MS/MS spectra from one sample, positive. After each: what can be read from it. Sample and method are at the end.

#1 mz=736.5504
Weak (up to 8%): 111.117,123.042,123.081 [C8H11O+],123.117 [C9H15+],595.560. Medium (8 to 33%): 109.101 [C8H13+],341.305 [C21H41O3+],582.518,594.555. Strong (over 33%): 581.515 [C36H69O5+ (loss of C3H10NO4P)].
ID: Ion formula probably C39H79NO9P+. Class: Glycerophospholipids. It comes off at 487 s.

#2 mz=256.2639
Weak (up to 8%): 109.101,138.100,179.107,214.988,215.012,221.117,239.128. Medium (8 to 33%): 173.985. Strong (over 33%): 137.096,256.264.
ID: Tentative formulas, best first: C16H34NO+, score 0.11. It comes off at 488 s.

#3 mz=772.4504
Medium (8 to 33%): 128.071 [C6H10NO2+],171.077 [C7H11N2O3+],251.237 [C17H31O+],332.125 [C16H18N3O5+],378.130 [C17H20N3O7+],617.513. Strong (over 33%): 100.076 [C5H10NO+],145.097 [C6H13N2O2+],395.328 [C23H43N2O3+],715.490.
ID: Tentatively CCCCCCCCCCCCCC(OC(=O)C(CCCCN(O)C=O)NC(=O)c1coc(-c2ccccc2O)n1)C(C)C(=O)NC1CCCCN(O)C1=O or a related isomer (C40H61N5O10, [M+H]+). Class: Carboxylic acids and derivatives. It comes off at 490 s.
Ranked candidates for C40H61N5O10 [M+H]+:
0.59 CCCCCCCCCCCCCC(OC(=O)C(CCCCN(O)C=O)NC(=O)c1coc(-c2ccccc2O)n1)C(C)C(=O)NC1CCCCN(O)C1=O
0.41 not listed

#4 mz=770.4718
Weak (up to 8%): 127.095,251.237 [C17H31O+],396.330. Medium (8 to 33%): 100.076 [C5H10NO+],171.077 [C7H11N2O3+],358.140 [C18H20N3O5+],376.151 [C18H22N3O6+],395.328 [C23H43N2O3+]. Strong (over 33%): 126.092 [C7H12NO+],145.097 [C6H13N2O2+].
ID: Ion formula probably C41H64N5O9+. Class: Carboxylic acids and derivatives. It comes off at 491 s.

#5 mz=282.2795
Medium (8 to 33%): 109.101 [C8H13+ (loss of C10H23NO)],111.117 [C8H15+ (loss of C10H21NO)],114.092 [C6H12NO+ (loss of C12H24)],121.101 [C9H13+ (loss of C9H23NO)],149.133 [C11H17+ (loss of C7H19NO)],163.148. Strong (over 33%): 135.117 [C10H15+ (loss of C8H21NO)],247.242 [C18H31+ (loss of H2O + NH3)],265.253 [C18H33O+ (loss of NH3)],282.280 [C18H36NO+ precursor].
ID: A weak lead: FA 18:1 amide, C18H35NO, [M+H]+. It comes off at 493 s.

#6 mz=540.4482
Weak (up to 8%): 123.042,123.081,221.139,239.149 [C10H23O6+],283.175 [C12H27O7+]. Medium (8 to 33%): 177.112,327.202 [C14H31O8+]. Strong (over 33%): 133.086.
ID: Tentatively CCCCCCCCCCCCCCOCCOCCOCCOCCOCCOCCOCCO or a related isomer (C28H58O8, [M+NH4]+). It comes off at 495 s.
Ranked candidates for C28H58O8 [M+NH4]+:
0.51 CCCCCCCCCCCCCCOCCOCCOCCOCCOCCOCCOCCO
0.03 CCCCCCCCCCCCC(C)OCCOCCOCCOCCOCCOCCOCCO (in silico)
0.46 not listed

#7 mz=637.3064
Medium (8 to 33%): 337.024 [C11H15O8P2+],393.087 [C15H23O8P2+],469.119 [C21H27O8P2+ (loss of C12H24)],526.184,582.247,637.306 [C33H51O8P2+ precursor]. Strong (over 33%): 525.181 [C25H35O8P2+ (loss of C8H16)],581.244 [C29H43O8P2+ (loss of C4H8)].
ID: Ion formula probably C33H51O8P2+. It comes off at 497 s.
Ranked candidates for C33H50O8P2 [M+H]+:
0.47 CC(C)(C)c1ccc(OP2(=O)OCC3(CO2)COP(=O)(Oc2ccc(C(C)(C)C)cc2C(C)(C)C)OC3)c(C(C)(C)C)c1
0.53 not listed

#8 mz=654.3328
Weak (up to 8%): 189.124,421.343,526.184,638.310. Medium (8 to 33%): 525.181 [C25H35O8P2+ (loss of C8H19N)],582.247,637.306 [C33H51O8P2+ (loss of NH3)]. Strong (over 33%): 581.244 [C29H43O8P2+ (loss of C4H11N)].
ID: Ion formula probably C33H54NO8P2+. The call may need more than this one scan. It comes off at 498 s.
Ranked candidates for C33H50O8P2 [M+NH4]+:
0.30 CC(C)(C)c1ccc(OP2(=O)OCC3(CO2)COP(=O)(Oc2ccc(C(C)(C)C)cc2C(C)(C)C)OC3)c(C(C)(C)C)c1
0.70 not listed

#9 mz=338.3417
Strong (over 33%): 109.101 [C8H13+],111.117 [C8H15+],121.101 [C9H13+],123.117 [C9H15+],135.117 [C10H15+],149.133 [C11H17+ (loss of C11H27NO)],209.079,303.305 [C22H39+ (loss of H2O + NH3)],321.316 [C22H41O+ (loss of NH3)],338.342 [C22H44NO+ precursor].
ID: A weak lead: FA 22:1 amide, C22H43NO, [M+H]+. It comes off at 498 s.

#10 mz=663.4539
Weak (up to 8%): 123.042,123.081 [C8H11O+],245.186,608.395. Medium (8 to 33%): 439.204 [C26H32O4P+],496.270,552.333,607.393 [C38H56O4P+ (loss of C4H8)]. Strong (over 33%): 495.267 [C30H40O4P+ (loss of C12H24)],551.329 [C34H48O4P+ (loss of C8H16)].
ID: [M+H]+ of C42H63O4P, probably Tris(2,4-di-tert-butylphenyl)phosphate, CC(C)(C)c1ccc(OP(=O)(Oc2ccc(C(C)(C)C)cc2C(C)(C)C)Oc2ccc(C(C)(C)C)cc2C(C)(C)C)c(C(C)(C)C)c1. Class: Organic phosphoric acids and derivatives. It comes off at 501 s.
Ranked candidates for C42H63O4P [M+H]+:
0.80 Tris(2,4-di-tert-butylphenyl)phosphate, CC(C)(C)c1ccc(OP(=O)(Oc2ccc(C(C)(C)C)cc2C(C)(C)C)Oc2ccc(C(C)(C)C)cc2C(C)(C)C)c(C(C)(C)C)c1
0.20 not listed

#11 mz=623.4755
Weak (up to 8%): 308.259 [C19H34NO2+],375.338 [C24H43N2O+],439.353 [C25H47N2O4+ (loss of C9H16N2O2)]. Medium (8 to 33%): 422.347. Strong (over 33%): 132.102 [C6H14NO2+],157.134 [C8H17N2O+],185.129 [C9H17N2O2+],203.139 [C9H19N2O3+],393.348 [C24H45N2O2+],421.343 [C25H45N2O3+].
ID: Ion formula probably C34H63N4O6+. It comes off at 504 s.

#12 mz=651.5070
Weak (up to 8%): 186.149 [C10H20NO2+]. Medium (8 to 33%): 185.165 [C10H21N2O+],199.181 [C11H23N2O+],227.176 [C12H23N2O2+],394.352,422.347,438.369 [C25H48N3O3+]. Strong (over 33%): 231.171 [C11H23N2O3+],393.348 [C24H45N2O2+],421.343 [C25H45N2O3+].
ID: Ion formula probably C36H67N4O6+. It comes off at 510 s.

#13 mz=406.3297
Weak (up to 8%): 109.065 [C7H9O+],109.101 [C8H13+],113.060 [C6H9O2+],125.060 [C7H9O2+],169.086 [C9H13O3+]. Medium (8 to 33%): 123.081 [C8H11O+],361.327,365.158. Strong (over 33%): 360.324 [C22H43NNaO+ (loss of CH2O2)],406.329 [C23H45NNaO3+ precursor].
ID: Likely formula C23H45NO3 ([M+Na]+, ion C23H45NNaO3+). This ion alone may not settle the call. It comes off at 510 s.

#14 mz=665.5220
Weak (up to 8%): 394.352. Medium (8 to 33%): 132.102 [C6H14NO2+],200.165 [C11H22NO2+],227.176 [C12H23N2O2+],422.346,438.369 [C25H48N3O3+]. Strong (over 33%): 199.181 [C11H23N2O+],245.186 [C12H25N2O3+],393.348 [C24H45N2O2+],421.343 [C25H45N2O3+].
ID: Likely formula C37H68N4O6 ([M+H]+, ion C37H69N4O6+). Class: Peptidomimetics. It comes off at 515 s.

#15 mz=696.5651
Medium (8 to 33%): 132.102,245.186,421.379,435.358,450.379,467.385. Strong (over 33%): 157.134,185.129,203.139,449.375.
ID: Fragments with one fitting formula: 157.134 C8H17N2O+, 132.102 C6H14NO2+. It comes off at 521 s.

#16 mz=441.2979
Weak (up to 8%): 137.057 [C6H10NaO2+],193.084 [C9H14NaO3+],251.126 [C12H20NaO4+ (loss of C14H22)],311.146,315.275,315.289 [C19H39O3+ (loss of C7H3NaO)],315.304 [C23H39+ (loss of C3H3NaO4)],315.321. Medium (8 to 33%): 123.042. Strong (over 33%): 441.298 [C26H42NaO4+ precursor].
ID: Composition C26H42NaO4+; not identified further. A better scan would help confirm this. It comes off at 535 s.
Ranked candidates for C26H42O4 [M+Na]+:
0.29 Diisononyl phthalate, CC(C)CCCCCCOC(=O)c1ccccc1C(=O)OCCCCCCC(C)C
0.71 not listed

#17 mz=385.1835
Medium (8 to 33%): 179.068 [C8H12NaO3+],181.084 [C8H14NaO3+],197.079 [C8H14NaO4+ (loss of C9H16O4)],315.329,315.352. Strong (over 33%): 123.042,137.058 [C6H10NaO2+],183.063 [C7H12NaO4+],255.121 [C11H20NaO5+ (loss of C6H10O3)],385.184 [C17H30NaO8+ precursor].
ID: Ion formula probably C17H30NaO8+. It comes off at 573 s.

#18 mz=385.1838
Medium (8 to 33%): 121.062 [C6H10NaO+],125.021 [C4H6NaO3+],181.084 [C8H14NaO3+],183.063 [C7H12NaO4+],197.079 [C8H14NaO4+ (loss of C9H16O4)],311.147 [C14H24NaO6+ (loss of C3H6O2)]. Strong (over 33%): 123.042,137.058 [C6H10NaO2+],255.121 [C11H20NaO5+ (loss of C6H10O3)],385.184 [C17H30NaO8+ precursor].
ID: Ion formula probably C17H30NaO8+. It comes off at 597 s.

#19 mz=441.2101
Medium (8 to 33%): 179.068 [C8H12NaO3+],181.084 [C8H14NaO3+],193.083 [C9H14NaO3+],197.079 [C8H14NaO4+],237.110 [C11H18NaO4+],251.125 [C12H20NaO4+ (loss of C8H14O5)],311.147 [C14H24NaO6+ (loss of C6H10O3)]. Strong (over 33%): 123.042,137.058 [C6H10NaO2+],441.210 [C20H34NaO9+ precursor].
ID: Likely formula C20H34O9 ([M+Na]+, ion C20H34NaO9+). It comes off at 598 s.

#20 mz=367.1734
Medium (8 to 33%): 179.068 [C8H12NaO3+ (loss of C9H16O4)],181.084 [C8H14NaO3+ (loss of C9H14O4)],191.029,193.084 [C9H14NaO3+ (loss of C8H14O4)],209.079 [C9H14NaO4+ (loss of C8H14O3)],293.137. Strong (over 33%): 123.042,137.057 [C6H10NaO2+],237.110 [C11H18NaO4+ (loss of C6H10O3)],367.174 [C17H28NaO7+ precursor].
ID: Likely formula C17H28O7 ([M+Na]+, ion C17H28NaO7+). It comes off at 644 s.

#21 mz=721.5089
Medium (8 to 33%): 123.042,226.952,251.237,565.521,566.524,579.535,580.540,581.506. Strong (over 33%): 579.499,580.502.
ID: Unassigned. It comes off at 644 s.

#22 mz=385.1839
Medium (8 to 33%): 121.062 [C6H10NaO+],181.084 [C8H14NaO3+],183.063 [C7H12NaO4+],197.079 [C8H14NaO4+ (loss of C9H16O4)],237.110 [C11H18NaO4+ (loss of C6H12O4)],311.147 [C14H24NaO6+ (loss of C3H6O2)]. Strong (over 33%): 123.042,137.058 [C6H10NaO2+],255.121 [C11H20NaO5+ (loss of C6H10O3)],385.184 [C17H30NaO8+ precursor].
ID: Ion formula probably C17H30NaO8+. It comes off at 645 s.

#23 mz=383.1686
Medium (8 to 33%): 135.078 [C7H12NaO+],179.068 [C8H12NaO3+],193.084 [C9H14NaO3+ (loss of C8H14O5)],209.078 [C9H14NaO4+ (loss of C8H14O4)],237.110 [C11H18NaO4+ (loss of C6H10O4)]. Strong (over 33%): 121.063 [C6H10NaO+],123.042,137.057 [C6H10NaO2+],253.105 [C11H18NaO5+ (loss of C6H10O3)],383.168 [C17H28NaO8+ precursor].
ID: Likely formula C17H28O8 ([M+Na]+, ion C17H28NaO8+). It comes off at 646 s.

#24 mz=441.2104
Medium (8 to 33%): 121.063 [C6H10NaO+],179.068 [C8H12NaO3+],181.084 [C8H14NaO3+],193.084 [C9H14NaO3+],237.110 [C11H18NaO4+],251.125 [C12H20NaO4+ (loss of C8H14O5)],311.147 [C14H24NaO6+ (loss of C6H10O3)],441.211 [C20H34NaO9+ precursor]. Strong (over 33%): 123.042,137.058 [C6H10NaO2+].
ID: Likely formula C20H34O9 ([M+Na]+, ion C20H34NaO9+). It comes off at 646 s.

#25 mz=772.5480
Weak (up to 8%): 120.966,226.952,596.534. Medium (8 to 33%): 347.293,443.254 [C21H41NaO6P+],595.531,618.516,716.494. Strong (over 33%): 617.513,715.490 [C37H73NaO9P+ (loss of C3H7N)].
ID: Ion formula probably C40H80NNaO9P+. It comes off at 647 s.

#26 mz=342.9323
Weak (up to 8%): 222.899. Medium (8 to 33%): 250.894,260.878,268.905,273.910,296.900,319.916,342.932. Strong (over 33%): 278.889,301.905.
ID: Reads as inorganic or metal-containing ion. It comes off at 657 s.

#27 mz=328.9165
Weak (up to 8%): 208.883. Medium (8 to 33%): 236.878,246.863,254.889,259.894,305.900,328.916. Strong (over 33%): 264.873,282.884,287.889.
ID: Reads as inorganic or metal-containing ion. It comes off at 657 s.

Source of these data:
Source: Streptomyces sp.
Mass spectrometer: Q Exactive
Preparation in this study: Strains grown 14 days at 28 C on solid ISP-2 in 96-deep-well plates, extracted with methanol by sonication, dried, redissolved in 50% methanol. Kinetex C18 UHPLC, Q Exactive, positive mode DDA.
Medium: ISP-2 agar
Extract: methanol
Method: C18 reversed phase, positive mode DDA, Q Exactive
Material: culture extract
Time: 14 days
Dataset: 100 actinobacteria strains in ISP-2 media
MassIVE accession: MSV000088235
